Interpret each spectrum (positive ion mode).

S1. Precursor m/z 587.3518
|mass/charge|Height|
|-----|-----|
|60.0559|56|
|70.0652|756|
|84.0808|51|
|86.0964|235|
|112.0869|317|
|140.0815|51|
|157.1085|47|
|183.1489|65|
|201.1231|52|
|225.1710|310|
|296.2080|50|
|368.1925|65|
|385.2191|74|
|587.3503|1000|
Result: Ion C25H47N8O8+, likely [M+H]+ of C25H46N8O8; structure open. Eluted at 3.6 min.
Annotated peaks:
  70.0652: C4H8N+
  84.0808: C5H10N+
  86.0964: C5H12N+
  112.0869: C5H10N3+
  140.0815: C6H10N3O+
  157.1085: C6H13N4O+
  183.1489: C10H19N2O+
  201.1231: C9H17N2O3+
  225.1710: C11H21N4O+
  368.1925: C16H26N5O5+
  385.2191: C16H29N6O5+
  587.3503: C25H47N8O8+ (precursor)

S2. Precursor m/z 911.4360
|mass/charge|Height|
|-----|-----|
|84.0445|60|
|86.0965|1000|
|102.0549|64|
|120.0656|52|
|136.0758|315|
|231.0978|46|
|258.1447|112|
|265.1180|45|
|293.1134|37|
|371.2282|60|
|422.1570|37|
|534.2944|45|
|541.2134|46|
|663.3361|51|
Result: Low-mass fragments fit 136.0758 C8H10NO+, 120.0656 C4H10NO3+, 102.0549 C4H8NO2+, 86.0965 C5H12N+, 84.0445 C4H6NO+. No formula scored well. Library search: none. Eluted at 4.0 min.

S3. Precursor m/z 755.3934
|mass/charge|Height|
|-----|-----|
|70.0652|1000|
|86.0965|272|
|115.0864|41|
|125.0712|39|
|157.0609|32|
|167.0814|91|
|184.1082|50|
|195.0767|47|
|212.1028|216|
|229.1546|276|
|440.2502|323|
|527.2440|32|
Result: Ion C33H55N8O12+, likely [M+H]+ of C33H54N8O12; structure open. Eluted at 4.1 min.
Annotated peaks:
  70.0652: C4H8N+
  86.0965: C5H12N+
  115.0864: C5H11N2O+
  167.0814: C8H11N2O2+
  184.1082: C8H14N3O2+
  195.0767: C9H11N2O3+
  212.1028: C9H14N3O3+
  229.1546: C11H21N2O3+

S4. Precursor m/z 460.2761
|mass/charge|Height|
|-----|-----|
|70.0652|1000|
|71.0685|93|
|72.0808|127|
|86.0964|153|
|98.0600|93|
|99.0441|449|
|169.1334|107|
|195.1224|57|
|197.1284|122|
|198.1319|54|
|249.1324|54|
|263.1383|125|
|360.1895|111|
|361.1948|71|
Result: Ion C20H38N5O7+, likely [M+H]+ of C20H37N5O7; structure open. A better scan would help confirm this. Eluted at 4.1 min.
Annotated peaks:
  70.0652: C4H8N+
  72.0808: C4H10N+
  86.0964: C5H12N+
  98.0600: C5H8NO+
  99.0441: C5H7O2+
  169.1334: C9H17N2O+
  195.1224: C8H19O5+
  197.1284: C10H17N2O2+
  249.1324: C11H21O6+
  360.1895: C16H28N2O7+•

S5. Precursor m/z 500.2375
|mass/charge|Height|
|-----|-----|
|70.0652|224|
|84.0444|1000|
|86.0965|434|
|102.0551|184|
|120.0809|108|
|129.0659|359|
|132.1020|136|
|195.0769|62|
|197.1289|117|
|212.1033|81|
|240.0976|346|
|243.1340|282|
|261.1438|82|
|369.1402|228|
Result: Ion C21H34N5O9+, likely [M+H]+ of C21H33N5O9; structure open. Eluted at 3.7 min.
Annotated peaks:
  70.0652: C4H8N+
  84.0444: C4H6NO+
  86.0965: C5H12N+
  102.0551: C4H8NO2+
  120.0809: C8H10N+
  129.0659: C5H9N2O2+
  132.1020: C6H14NO2+
  195.0769: C9H11N2O3+
  197.1289: C10H17N2O2+
  212.1033: C9H14N3O3+
  240.0976: C10H14N3O4+
  243.1340: C11H19N2O4+
  261.1438: C11H21N2O5+
  369.1402: C15H21N4O7+ (loss of C6H13NO2)

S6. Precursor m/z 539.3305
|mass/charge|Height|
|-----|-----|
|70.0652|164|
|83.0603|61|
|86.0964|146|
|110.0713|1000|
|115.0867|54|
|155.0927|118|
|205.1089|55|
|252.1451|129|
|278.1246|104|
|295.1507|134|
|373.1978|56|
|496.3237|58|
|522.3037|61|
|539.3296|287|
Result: Best ion formula, uncertain: C24H43N8O6+. Eluted at 3.6 min.
Annotated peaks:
  70.0652: C4H8N+
  83.0603: C4H7N2+
  86.0964: C5H12N+
  110.0713: C5H8N3+
  115.0867: C5H11N2O+
  155.0927: C6H11N4O+
  205.1089: C10H13N4O+
  278.1246: C12H16N5O3+
  295.1507: C12H19N6O3+
  496.3237: C23H42N7O5+ (loss of HNCO)
  522.3037: C24H40N7O6+ (loss of NH3)
  539.3296: C24H43N8O6+ (precursor)

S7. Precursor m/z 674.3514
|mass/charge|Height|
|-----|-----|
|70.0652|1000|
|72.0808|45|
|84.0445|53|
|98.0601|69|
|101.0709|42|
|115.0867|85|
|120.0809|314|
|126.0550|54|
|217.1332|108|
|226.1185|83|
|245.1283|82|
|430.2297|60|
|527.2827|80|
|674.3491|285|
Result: [M+H]+ of C32H47N7O9; a weak lead is CC(C)C(NC(=O)C(CO)NC(=O)C(CCC(N)=O)NC(=O)C1CCCN1C(=O)C1CCCN1C(=O)C(N)Cc1ccccc1)C(=O)O or something close to it. Likely class: Polypeptides. Eluted at 3.9 min.
Annotated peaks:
  70.0652: C4H8N+
  72.0808: C4H10N+
  84.0445: C4H6NO+
  98.0601: C5H8NO+
  101.0709: C4H9N2O+
  115.0867: C5H11N2O+
  120.0809: C8H10N+
  126.0550: C6H8NO2+
  217.1332: C13H17N2O+
  226.1185: C10H16N3O3+
  245.1283: C14H17N2O2+
  430.2297: C18H32N5O7+
  527.2827: C23H39N6O8+ (loss of C9H9NO)
  674.3491: C32H48N7O9+ (precursor)
Ranked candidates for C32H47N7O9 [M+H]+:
  CC(C)C(NC(=O)C(CO)NC(=O)C(CCC(N)=O)NC(=O)C1CCCN1C(=O)C1CCCN1C(=O)C(N)Cc1ccccc1)C(=O)O, p=0.70
  other, p=0.30

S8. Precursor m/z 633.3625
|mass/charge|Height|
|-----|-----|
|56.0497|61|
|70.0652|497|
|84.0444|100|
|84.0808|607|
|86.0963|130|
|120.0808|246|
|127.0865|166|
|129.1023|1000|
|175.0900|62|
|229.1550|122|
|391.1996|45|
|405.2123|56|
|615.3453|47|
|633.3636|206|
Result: Best ion formula, uncertain: C31H49N6O8+. This spectrum alone may not be enough to confirm it. Eluted at 3.8 min.
Annotated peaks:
  56.0497: C3H6N+
  70.0652: C4H8N+
  84.0444: C4H6NO+
  84.0808: C5H10N+
  86.0963: C5H12N+
  120.0808: C8H10N+
  127.0865: C6H11N2O+
  129.1023: C6H13N2O+
  229.1550: C11H21N2O3+
  405.2123: C20H29N4O5+
  633.3636: C31H49N6O8+ (precursor)

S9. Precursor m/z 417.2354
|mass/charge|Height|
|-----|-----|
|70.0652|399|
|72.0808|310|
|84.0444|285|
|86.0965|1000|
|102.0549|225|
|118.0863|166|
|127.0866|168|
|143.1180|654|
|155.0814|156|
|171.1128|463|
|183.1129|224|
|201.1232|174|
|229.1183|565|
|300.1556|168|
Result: Ion C18H33N4O7+, likely [M+H]+ of C18H32N4O7; structure open. Eluted at 3.9 min.
Annotated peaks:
  70.0652: C4H8N+
  72.0808: C4H10N+
  84.0444: C4H6NO+
  86.0965: C5H12N+
  102.0549: C4H8NO2+
  118.0863: C5H12NO2+
  127.0866: C6H11N2O+
  143.1180: C7H15N2O+
  155.0814: C7H11N2O2+
  171.1128: C8H15N2O2+
  183.1129: C9H15N2O2+
  201.1232: C9H17N2O3+
  229.1183: C10H17N2O4+ (loss of C8H16N2O3)
  300.1556: C13H22N3O5+ (loss of C5H11NO2)

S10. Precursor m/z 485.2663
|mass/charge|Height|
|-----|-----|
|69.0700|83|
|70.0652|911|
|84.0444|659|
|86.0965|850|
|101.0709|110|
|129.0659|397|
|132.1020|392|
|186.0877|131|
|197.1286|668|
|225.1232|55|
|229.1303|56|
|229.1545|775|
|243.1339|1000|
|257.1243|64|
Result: Possibly a dimer of the ion at 243.1339. Low-mass fragments fit 132.1020 C6H14NO2+, 129.0659 C5H9N2O2+, 101.0709 C4H9N2O+, 86.0965 C5H12N+, 84.0444 C4H6NO+, 70.0652 C4H8N+, 69.0700 C5H9+. Candidate ion formulas, none certain: C27H37N2O6+, score 0.10. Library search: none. Eluted at 3.8 min.

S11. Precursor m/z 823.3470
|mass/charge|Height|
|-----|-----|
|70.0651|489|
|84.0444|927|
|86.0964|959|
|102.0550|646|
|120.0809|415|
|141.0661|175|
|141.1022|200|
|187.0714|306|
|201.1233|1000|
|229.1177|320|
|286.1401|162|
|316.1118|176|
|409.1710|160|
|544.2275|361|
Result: [M+H]+ of C35H50N8O15; a weak lead is CC(C)CC(NC(=O)C(N)CC(=O)O)C(=O)NCC(=O)NC(CCC(=O)O)C(=O)NC(CCC(=O)O)C(=O)NC(CC(N)=O)C(=O)NC(Cc1ccccc1)C(=O)O or something close to it. Eluted at 3.9 min.
Annotated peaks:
  70.0651: C4H8N+
  84.0444: C4H6NO+
  86.0964: C5H12N+
  102.0550: C4H8NO2+
  120.0809: C8H10N+
  141.0661: C6H9N2O2+
  141.1022: C7H13N2O+
  187.0714: C7H11N2O4+
  201.1233: C9H17N2O3+
  229.1177: C10H17N2O4+
  316.1118: C24H14N+
Ranked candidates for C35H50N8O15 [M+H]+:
  CC(C)CC(NC(=O)C(N)CC(=O)O)C(=O)NCC(=O)NC(CCC(=O)O)C(=O)NC(CCC(=O)O)C(=O)NC(CC(N)=O)C(=O)NC(Cc1ccccc1)C(=O)O, p=0.51
  other, p=0.49

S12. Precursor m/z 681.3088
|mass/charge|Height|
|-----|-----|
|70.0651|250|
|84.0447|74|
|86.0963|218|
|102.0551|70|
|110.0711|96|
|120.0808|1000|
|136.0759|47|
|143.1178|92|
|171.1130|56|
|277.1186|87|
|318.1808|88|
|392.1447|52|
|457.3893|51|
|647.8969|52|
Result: Low-mass fragments fit 171.1130 C8H15N2O2+, 143.1178 C7H15N2O+, 120.0808 C8H10N+, 110.0711 C5H8N3+, 102.0551 C4H8NO2+, 86.0963 C5H12N+, 84.0447 C4H6NO+, 70.0651 C4H8N+. No formula scored well. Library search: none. Eluted at 4.1 min.

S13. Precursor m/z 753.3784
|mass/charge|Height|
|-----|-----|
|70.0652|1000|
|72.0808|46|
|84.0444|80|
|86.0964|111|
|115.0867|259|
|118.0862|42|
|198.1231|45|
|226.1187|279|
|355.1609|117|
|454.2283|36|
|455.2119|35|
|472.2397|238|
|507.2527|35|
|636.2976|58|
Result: Ion C33H53N8O12+, likely [M+H]+ of C33H52N8O12; structure open. Likely class: Polypeptides. Eluted at 4.1 min.
Annotated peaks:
  70.0652: C4H8N+
  72.0808: C4H10N+
  84.0444: C4H6NO+
  86.0964: C5H12N+
  115.0867: C5H11N2O+
  118.0862: C5H12NO2+
  198.1231: C9H16N3O2+
  226.1187: C10H16N3O3+
  636.2976: C28H42N7O10+ (loss of C5H11NO2)
Ranked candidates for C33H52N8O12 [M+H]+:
  CC(C)CC(NC(=O)CNC(=O)C1CCC(=O)N1)C(=O)N1CCCC1C(=O)NC(CCC(N)=O)C(=O)NC(CCC(=O)O)C(=O)NC(C(=O)O)C(C)C (in silico), p=0.06
  CCC(C)C(NC(=O)CNC(=O)C1CCC(=O)N1)C(=O)N1CCCC1C(=O)NC(CCC(N)=O)C(=O)NC(CCC(=O)O)C(=O)NC(C(=O)O)C(C)C (in silico), p=0.04
  other, p=0.90

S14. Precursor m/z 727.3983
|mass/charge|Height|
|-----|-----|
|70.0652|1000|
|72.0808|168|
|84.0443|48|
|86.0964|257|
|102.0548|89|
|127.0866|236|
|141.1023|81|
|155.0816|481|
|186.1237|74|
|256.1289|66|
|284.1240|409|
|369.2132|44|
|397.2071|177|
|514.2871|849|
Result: Best ion formula, uncertain: C32H55N8O11+. Eluted at 4.0 min.
Annotated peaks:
  70.0652: C4H8N+
  72.0808: C4H10N+
  84.0443: C4H6NO+
  86.0964: C5H12N+
  102.0548: C4H8NO2+
  127.0866: C6H11N2O+
  141.1023: C7H13N2O+
  155.0816: C7H11N2O2+
  186.1237: C8H16N3O2+
  256.1289: C11H18N3O4+
  284.1240: C12H18N3O5+
  514.2871: C23H40N5O8+

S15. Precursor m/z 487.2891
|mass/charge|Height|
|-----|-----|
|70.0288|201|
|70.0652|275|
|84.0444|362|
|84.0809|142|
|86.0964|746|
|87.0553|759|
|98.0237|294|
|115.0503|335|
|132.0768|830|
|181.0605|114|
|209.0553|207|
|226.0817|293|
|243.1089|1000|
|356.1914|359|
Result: Low-mass fragments fit 115.0503 C4H7N2O2+, 98.0237 C4H4NO2+, 87.0553 C3H7N2O+, 86.0964 C5H12N+, 84.0809 C5H10N+, 84.0444 C4H6NO+, 70.0652 C4H8N+, 70.0288 C3H4NO+. No formula scored well. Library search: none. Eluted at 4.0 min.

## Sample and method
Sample origin: Homo sapiens
Mass spectrometer: Q Exactive
Clinical group: cystic fibrosis
Treatment: after Trikafta
Data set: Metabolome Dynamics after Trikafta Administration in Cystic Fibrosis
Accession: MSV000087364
